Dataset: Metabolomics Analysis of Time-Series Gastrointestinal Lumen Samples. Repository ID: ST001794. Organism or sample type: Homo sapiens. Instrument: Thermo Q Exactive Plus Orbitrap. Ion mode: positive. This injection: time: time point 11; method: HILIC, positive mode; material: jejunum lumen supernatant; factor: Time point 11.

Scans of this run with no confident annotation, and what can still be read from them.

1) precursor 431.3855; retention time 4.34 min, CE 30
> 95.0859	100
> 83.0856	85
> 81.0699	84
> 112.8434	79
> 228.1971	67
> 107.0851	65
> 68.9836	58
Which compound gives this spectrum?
Best ion formula, uncertain: C24H51N2O4+. A better scan would help confirm this. (p = 0.77)

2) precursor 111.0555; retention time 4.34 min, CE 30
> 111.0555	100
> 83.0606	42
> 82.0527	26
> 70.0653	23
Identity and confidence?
Tentatively Imidazole-4-acetaldehyde, O=CCc1c[nH]cn1 (C5H6N2O, [M+H]+). (p = 0.69).
Ranked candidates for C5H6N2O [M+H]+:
- 0.69 Imidazole-4-acetaldehyde, O=CCc1c[nH]cn1
- 0.31 other

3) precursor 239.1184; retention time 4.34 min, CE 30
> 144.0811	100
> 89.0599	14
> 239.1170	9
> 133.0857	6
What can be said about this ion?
Best ion formula, uncertain: C15H15N2O+. (p = 0.62).
Ranked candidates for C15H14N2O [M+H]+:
- 0.11 O=c1ccccn1CCc1c[nH]c2ccccc12 (in silico)
- 0.05 1-[2-(1H-indol-3-yl)ethyl]pyrrole-2-carbaldehyde, O=Cc1cccn1CCc1c[nH]c2ccccc12
- 0.84 other

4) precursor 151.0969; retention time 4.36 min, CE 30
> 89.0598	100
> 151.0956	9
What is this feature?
Likely formula C6H14O4 ([M+H]+, ion C6H15O4+). (p = 0.81).
Ranked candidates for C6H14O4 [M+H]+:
- 0.41 Triethylene glycol, OCCOCCOCCO
- 0.59 other

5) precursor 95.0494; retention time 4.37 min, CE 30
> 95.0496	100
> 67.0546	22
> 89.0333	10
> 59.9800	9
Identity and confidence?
Best ion formula, uncertain: C6H7O+. (p = 0.88)

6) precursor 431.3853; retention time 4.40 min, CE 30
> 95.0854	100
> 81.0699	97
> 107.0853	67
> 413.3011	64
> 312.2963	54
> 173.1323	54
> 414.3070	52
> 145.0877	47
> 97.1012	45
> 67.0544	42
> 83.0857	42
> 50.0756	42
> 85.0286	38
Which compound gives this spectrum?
Best ion formula, uncertain: C24H51N2O4+. A better scan would help confirm this. (p = 0.77)

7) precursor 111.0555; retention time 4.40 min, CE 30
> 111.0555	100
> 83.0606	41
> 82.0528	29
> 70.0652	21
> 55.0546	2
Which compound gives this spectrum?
Likely Imidazole-4-acetaldehyde, O=CCc1c[nH]cn1 (C5H6N2O, [M+H]+). Likely class: Azoles. (p = 0.72).
Ranked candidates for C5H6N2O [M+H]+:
- 0.72 Imidazole-4-acetaldehyde, O=CCc1c[nH]cn1
- 0.28 other

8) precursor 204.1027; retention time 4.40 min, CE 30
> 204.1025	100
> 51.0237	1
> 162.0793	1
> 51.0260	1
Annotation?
Best ion formula, uncertain: C12H14NO2+. A better scan would help confirm this.
